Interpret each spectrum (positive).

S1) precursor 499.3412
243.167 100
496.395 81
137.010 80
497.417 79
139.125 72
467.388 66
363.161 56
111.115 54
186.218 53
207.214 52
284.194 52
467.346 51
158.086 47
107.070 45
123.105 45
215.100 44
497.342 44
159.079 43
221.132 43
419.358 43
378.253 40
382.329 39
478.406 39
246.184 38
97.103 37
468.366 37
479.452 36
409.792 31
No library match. No formula scored well. Small ions: 107.070 C4H11O3+, 97.103 C7H13+. Eluted at 9.1 min.

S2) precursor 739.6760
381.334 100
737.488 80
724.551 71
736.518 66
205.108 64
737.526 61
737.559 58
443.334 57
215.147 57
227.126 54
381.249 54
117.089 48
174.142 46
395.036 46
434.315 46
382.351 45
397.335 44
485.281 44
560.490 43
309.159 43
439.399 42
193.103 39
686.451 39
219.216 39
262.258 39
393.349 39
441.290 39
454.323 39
Composition C44H92NaO6+; not identified further. Another ion of the same compound would help confirm this. Eluted at 8.7 min.

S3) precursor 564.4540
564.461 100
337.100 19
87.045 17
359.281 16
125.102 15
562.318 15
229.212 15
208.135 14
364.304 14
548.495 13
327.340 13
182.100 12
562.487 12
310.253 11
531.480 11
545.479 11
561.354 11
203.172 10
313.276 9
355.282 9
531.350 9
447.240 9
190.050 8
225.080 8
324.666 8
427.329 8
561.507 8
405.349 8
Best ion formula, uncertain: C32H63NNaO5+. Another ion of the same compound would help confirm this. Eluted at 9.1 min.

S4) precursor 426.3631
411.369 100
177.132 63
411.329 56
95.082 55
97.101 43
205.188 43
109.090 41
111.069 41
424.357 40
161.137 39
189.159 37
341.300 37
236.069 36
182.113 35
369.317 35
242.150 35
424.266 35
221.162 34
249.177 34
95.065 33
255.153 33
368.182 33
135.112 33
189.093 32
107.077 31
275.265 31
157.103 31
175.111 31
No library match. No formula scored well. Small ions: 97.101 C7H13+. Eluted at 8.7 min.

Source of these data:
Sample origin: Homo sapiens
Mass spectrometer: maXis
Sample: extract: 80% methanol; clinical group: deceased; method: reverse phase C18, positive ESI, maXis II; material: skin swab; treatment: decomposition of donor body outdoors
Title: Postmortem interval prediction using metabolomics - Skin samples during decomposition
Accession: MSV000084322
